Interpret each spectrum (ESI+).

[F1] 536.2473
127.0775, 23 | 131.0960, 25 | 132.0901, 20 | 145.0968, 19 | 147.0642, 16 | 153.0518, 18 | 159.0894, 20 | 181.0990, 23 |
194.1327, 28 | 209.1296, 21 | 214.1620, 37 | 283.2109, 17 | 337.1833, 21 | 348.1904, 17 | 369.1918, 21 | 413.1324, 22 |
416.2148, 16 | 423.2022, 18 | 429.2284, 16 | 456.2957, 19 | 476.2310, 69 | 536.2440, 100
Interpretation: Unknown. Observed at 5.3 min.

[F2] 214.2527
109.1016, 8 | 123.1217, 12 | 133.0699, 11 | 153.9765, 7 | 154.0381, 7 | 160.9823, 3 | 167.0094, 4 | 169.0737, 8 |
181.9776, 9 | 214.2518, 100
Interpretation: Best ion formula, uncertain: C14H32N+. Observed at 5.2 min.

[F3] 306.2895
100.1122, 1 <C6H14N+> | 117.0660, 1 | 125.1066, 8 <C7H13N2+> | 125.1325, 1 <C9H17+> | 126.1076, 1 | 136.0336, 1 | 141.0701, 1 <C11H9+> | 142.1344, 5 <C7H16N3+> |
164.8681, 1 | 173.1334, 1 | 179.9926, 1 | 188.1146, 1 | 207.1889, 1 | 207.9877, 4 | 224.2127, 17 <C13H26N3+> | 225.2151, 2 |
226.2225, 1 | 242.1011, 1 | 249.2305, 1 <C16H29N2+> | 253.1027, 1 | 285.1726, 1 | 306.2903, 100 <precursor>
Interpretation: Tentatively 1,2,3-tricyclohexylguanidine, C1CCC(N=C(NC2CCCCC2)NC2CCCCC2)CC1 (C19H35N3, [M+H]+). Likely class: Organonitrogen compounds. Confidence 0.59. Observed at 5.4 min.
Chance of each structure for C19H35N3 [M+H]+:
1,2,3-tricyclohexylguanidine, C1CCC(N=C(NC2CCCCC2)NC2CCCCC2)CC1: 59%
1,1,2-tricyclohexylguanidine, NC(=NC1CCCCC1)N(C1CCCCC1)C1CCCCC1: 7%
not listed: 34%

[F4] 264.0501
97.0686, 6 | 101.9207, 5 | 109.1010, 8 | 115.0517, 6 | 129.0704, 7 <C10H9+> | 133.0248, 14 | 136.0131, 4 | 137.0208, 8 |
151.0717, 6 | 153.0938, 5 | 167.9930, 100 <C7H6NS2+> | 168.9934, 26 | 169.9858, 6 | 183.1126, 5 | 192.0948, 6 | 207.1100, 5 |
208.9669, 6 | 217.1496, 5 | 224.1544, 5 | 229.1063, 7 | 248.0734, 6 | 264.0511, 5 <precursor>
Interpretation: Best ion formula, uncertain: C13H14NOS2+. Confidence 0.58. Observed at 5.6 min.
Chance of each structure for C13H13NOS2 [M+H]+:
2-(1,3-benzothiazol-2-ylsulfanyl)cyclohexan-1-one, O=C1CCCCC1Sc1nc2ccccc2s1: 38%
not listed: 62%

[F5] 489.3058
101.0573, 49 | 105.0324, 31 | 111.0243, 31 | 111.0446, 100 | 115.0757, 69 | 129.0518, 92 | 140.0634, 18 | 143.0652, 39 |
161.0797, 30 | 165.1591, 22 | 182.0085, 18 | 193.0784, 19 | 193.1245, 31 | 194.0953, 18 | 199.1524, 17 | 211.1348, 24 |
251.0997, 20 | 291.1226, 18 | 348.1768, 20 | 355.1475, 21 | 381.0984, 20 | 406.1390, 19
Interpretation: By mass alone: 111.0446 C6H7O2+. Observed at 5.8 min.

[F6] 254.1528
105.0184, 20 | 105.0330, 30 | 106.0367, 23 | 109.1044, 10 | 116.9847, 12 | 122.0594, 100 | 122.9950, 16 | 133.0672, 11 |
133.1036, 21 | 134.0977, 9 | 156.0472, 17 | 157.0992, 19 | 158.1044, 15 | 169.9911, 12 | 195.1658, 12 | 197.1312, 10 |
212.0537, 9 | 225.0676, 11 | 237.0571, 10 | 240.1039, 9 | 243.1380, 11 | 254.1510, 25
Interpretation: Best ion formula, uncertain: C17H20NO+. Much of the strong signal is not assigned to this ion. Observed at 5.3 min.

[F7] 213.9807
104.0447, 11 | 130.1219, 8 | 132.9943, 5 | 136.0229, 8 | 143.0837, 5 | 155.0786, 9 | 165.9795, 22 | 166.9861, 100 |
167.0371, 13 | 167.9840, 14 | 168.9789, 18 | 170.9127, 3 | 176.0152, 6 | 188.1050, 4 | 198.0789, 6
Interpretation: Best ion formula, uncertain: C8H8NS3+. This spectrum alone may not be enough to confirm it. Confidence 0.82. Observed at 5.6 min.
Chance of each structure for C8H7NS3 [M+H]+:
2-(methyldisulfanyl)-1,3-benzothiazole, CSSc1nc2ccccc2s1: 38%
not listed: 62%

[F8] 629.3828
121.0980, 2 | 187.1130, 31 | 188.1137, 9 | 191.1490, 2 | 199.1664, 2 | 213.1268, 5 <C15H17O+> | 244.1269, 2 | 252.2637, 3 |
269.1924, 7 | 273.1544, 3 | 295.2278, 3 | 296.2175, 3 | 305.1973, 3 | 315.1944, 100 <C20H27O3+> | 316.1566, 4 | 316.1954, 15 |
316.2538, 2 | 317.2131, 5 <C20H29O3+> | 318.2037, 2 | 333.1629, 2 | 440.2002, 2 | 451.1010, 2
Interpretation: Tentatively CC(C)c1ccc2c(c1)C(=O)CC1C(C)(C(=O)O)CCCC21C or a related isomer (C20H26O3, [2M+H]+). Another ion of the same compound would help confirm this. Confidence 0.52. Observed at 5.9 min.

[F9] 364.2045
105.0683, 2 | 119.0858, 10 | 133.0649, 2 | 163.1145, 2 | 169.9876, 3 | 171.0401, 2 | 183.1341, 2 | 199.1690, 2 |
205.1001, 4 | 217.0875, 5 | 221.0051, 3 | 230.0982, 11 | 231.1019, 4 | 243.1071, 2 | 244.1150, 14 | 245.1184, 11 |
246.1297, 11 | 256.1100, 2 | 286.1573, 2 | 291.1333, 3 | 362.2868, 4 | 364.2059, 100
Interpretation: Precursor loses C6H6 to 286.1573. By mass alone: 119.0858 C9H11+. Observed at 5.8 min.

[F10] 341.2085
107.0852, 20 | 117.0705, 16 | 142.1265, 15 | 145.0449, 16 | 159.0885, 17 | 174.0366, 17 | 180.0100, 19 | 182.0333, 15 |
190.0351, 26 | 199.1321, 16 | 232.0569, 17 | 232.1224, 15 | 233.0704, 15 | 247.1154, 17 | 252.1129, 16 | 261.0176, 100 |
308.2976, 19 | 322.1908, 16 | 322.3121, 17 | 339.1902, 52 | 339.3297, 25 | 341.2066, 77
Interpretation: By mass alone: 117.0705 C9H9+, 107.0852 C8H11+. Observed at 5.7 min.

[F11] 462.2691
101.0599, 11 <C5H9O2+> | 111.0440, 22 <C6H7O2+> | 119.0856, 8 <C9H11+> | 120.0851, 5 | 129.0542, 25 <C6H9O3+> | 135.0788, 5 <C9H11O+> | 155.0696, 88 <C8H11O3+> | 156.0719, 7 |
173.0802, 100 <C8H13O4+> | 174.0829, 7 | 211.1336, 10 <C12H19O3+> | 217.0746, 4 | 217.1058, 71 <C10H17O5+> | 218.1089, 9 | 244.1111, 17 <C18H14N+> | 245.1157, 5 |
255.1581, 23 <C14H23O4+> | 345.1525, 19 <C16H25O8+> | 360.1751, 12 | 401.2202, 5 | 445.2410, 83 <C22H37O9+> | 446.2456, 26
Interpretation: Ion C22H40NO9+, likely [M+NH4]+ of C22H36O9; structure open. Confidence 0.78. Observed at 5.4 min.

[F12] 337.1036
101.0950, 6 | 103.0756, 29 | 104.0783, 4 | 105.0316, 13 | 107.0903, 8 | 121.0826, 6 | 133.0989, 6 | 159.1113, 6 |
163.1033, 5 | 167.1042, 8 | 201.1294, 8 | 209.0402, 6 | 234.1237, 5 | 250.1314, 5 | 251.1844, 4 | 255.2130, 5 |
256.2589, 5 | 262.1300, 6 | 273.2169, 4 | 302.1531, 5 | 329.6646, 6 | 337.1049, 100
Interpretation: Best ion formula, uncertain: C18H18NaO5+. Another ion of the same compound would help confirm this. Observed at 5.6 min.

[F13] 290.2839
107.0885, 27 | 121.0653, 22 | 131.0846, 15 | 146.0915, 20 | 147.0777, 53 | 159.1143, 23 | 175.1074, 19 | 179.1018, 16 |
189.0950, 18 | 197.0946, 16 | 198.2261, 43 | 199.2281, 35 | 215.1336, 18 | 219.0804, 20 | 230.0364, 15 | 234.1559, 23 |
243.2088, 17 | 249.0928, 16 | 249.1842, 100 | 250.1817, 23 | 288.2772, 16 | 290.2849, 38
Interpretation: Best ion formula, uncertain: C20H36N+. Much of the strong signal is not assigned to this ion. Observed at 5.9 min.

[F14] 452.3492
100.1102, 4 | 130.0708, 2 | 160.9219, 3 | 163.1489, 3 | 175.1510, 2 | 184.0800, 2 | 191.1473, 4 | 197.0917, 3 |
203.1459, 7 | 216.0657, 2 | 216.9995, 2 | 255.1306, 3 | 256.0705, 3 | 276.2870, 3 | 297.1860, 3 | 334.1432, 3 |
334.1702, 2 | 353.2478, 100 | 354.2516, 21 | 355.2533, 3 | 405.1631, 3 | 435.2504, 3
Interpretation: Candidate ion formulas, none certain: C30H46NO2+ (39% of fragment height). Observed at 5.8 min.

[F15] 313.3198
95.0861, 2 | 100.1210, 3 | 109.0968, 3 | 123.1121, 2 | 129.0732, 2 | 147.1086, 3 | 149.0967, 2 | 185.1307, 2 |
187.1142, 4 | 191.0316, 2 | 191.1426, 2 | 199.1119, 2 | 211.2047, 3 | 216.1794, 2 | 226.2559, 3 | 229.2310, 2 |
235.1052, 2 | 268.1738, 2 | 268.2630, 100 <C17H34NO+> | 269.2671, 23 | 270.2655, 2 | 313.3225, 12 <precursor>
Interpretation: Ion C19H41N2O+, likely [M+H]+ of C19H40N2O; structure open. This scan alone may not settle the call. Confidence 0.77. Observed at 5.5 min.
Chance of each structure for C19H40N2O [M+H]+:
N-[3-(dimethylamino)propyl]tetradecanamide, CCCCCCCCCCCCCC(=O)NCCCN(C)C: 23%
N-[2-(dimethylamino)ethyl]pentadecanamide, CCCCCCCCCCCCCCC(=O)NCCN(C)C: 4%
not listed: 73%

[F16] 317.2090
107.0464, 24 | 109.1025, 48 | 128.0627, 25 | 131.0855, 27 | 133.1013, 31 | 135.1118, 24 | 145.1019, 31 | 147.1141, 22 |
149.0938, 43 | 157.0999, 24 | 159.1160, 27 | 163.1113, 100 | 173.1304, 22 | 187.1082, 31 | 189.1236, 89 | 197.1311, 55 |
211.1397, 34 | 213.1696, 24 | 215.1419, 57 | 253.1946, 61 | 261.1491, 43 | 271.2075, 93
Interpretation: Precursor loses CH2O2 + H2O to 253.1946. By mass alone: 133.1013 C10H13+, 131.0855 C10H11+. Observed at 5.7 min.

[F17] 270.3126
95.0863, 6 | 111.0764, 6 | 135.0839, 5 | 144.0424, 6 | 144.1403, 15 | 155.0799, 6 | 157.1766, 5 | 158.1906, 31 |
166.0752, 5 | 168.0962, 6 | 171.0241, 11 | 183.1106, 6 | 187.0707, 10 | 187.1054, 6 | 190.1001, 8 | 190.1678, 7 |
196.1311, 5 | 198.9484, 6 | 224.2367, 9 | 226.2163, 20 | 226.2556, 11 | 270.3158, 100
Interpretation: Ion formula C18H40N+; adduct and structure open. This scan alone may not settle the call. Observed at 5.8 min.

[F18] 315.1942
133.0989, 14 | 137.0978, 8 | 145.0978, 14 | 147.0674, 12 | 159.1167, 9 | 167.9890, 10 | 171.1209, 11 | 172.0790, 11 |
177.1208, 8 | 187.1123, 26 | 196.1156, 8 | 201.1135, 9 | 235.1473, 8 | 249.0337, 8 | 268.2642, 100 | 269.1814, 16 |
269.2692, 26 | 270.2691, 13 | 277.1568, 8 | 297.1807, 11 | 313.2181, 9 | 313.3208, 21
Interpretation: Best ion formula, uncertain: C20H27O3+. Much of the strong signal is not assigned to this ion. Observed at 5.6 min.

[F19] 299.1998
105.0675, 7 | 109.1032, 5 | 119.0896, 9 | 124.9914, 5 | 131.0790, 8 | 133.0610, 7 | 134.1038, 5 | 135.0799, 7 <C9H11O+> |
145.1010, 100 <C11H13+> | 146.1036, 19 | 147.1179, 6 | 169.1010, 8 <C13H13+> | 171.1213, 8 | 173.1294, 4 | 185.1240, 8 | 197.1286, 10 |
213.1342, 4 | 236.1572, 7 | 240.2255, 11 | 280.1608, 5 | 284.1765, 10 | 299.1985, 37 <precursor>
Interpretation: Ion C20H27O2+, likely [M+H]+ of C20H26O2; structure open. Confidence 0.71. Observed at 5.1 min.

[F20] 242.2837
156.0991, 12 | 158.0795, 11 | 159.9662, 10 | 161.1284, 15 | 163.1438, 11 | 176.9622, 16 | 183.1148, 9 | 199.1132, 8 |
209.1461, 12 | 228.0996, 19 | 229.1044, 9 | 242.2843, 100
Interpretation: Best ion formula, uncertain: C16H36N+. Observed at 5.8 min.

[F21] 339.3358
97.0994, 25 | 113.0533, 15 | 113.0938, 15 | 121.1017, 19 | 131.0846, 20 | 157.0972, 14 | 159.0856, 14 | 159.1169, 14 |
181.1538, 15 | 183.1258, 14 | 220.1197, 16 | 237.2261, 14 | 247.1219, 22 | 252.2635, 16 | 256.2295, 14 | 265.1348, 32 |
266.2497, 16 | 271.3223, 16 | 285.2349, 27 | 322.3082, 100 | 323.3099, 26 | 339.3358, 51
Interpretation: Ion formula C21H43N2O+; adduct and structure open. This scan alone may not settle the call. Much of the strong signal is not assigned to this ion. Observed at 5.7 min.

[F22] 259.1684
109.1004, 29 <C8H13+> | 115.0548, 33 <C9H7+> | 117.0712, 76 | 128.0603, 35 | 129.0694, 12 <C10H9+> | 131.0861, 100 <C10H11+> | 132.0871, 16 | 143.0849, 29 <C11H11+> |
145.0986, 18 | 148.0669, 12 | 152.0660, 10 | 155.0798, 15 | 157.1005, 50 <C12H13+> | 168.0875, 10 | 171.1182, 14 | 173.0270, 10 |
181.1042, 21 | 182.1086, 10 | 183.1177, 13 <C14H15+> | 211.1480, 18 <C16H19+> | 241.1641, 12 | 243.1145, 10
Interpretation: Ion C17H23O2+, likely [M+H]+ of C17H22O2; structure open. Confidence 0.75. Observed at 5.8 min.

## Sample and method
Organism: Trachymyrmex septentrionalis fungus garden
MS platform: maXis
Method: C18 UHPLC, maXis Q-TOF ESI
Extract: DCM:MeOH 2:1
Material: fungus garden
Dataset: 20180213 NSF FGA metadata MassIVE
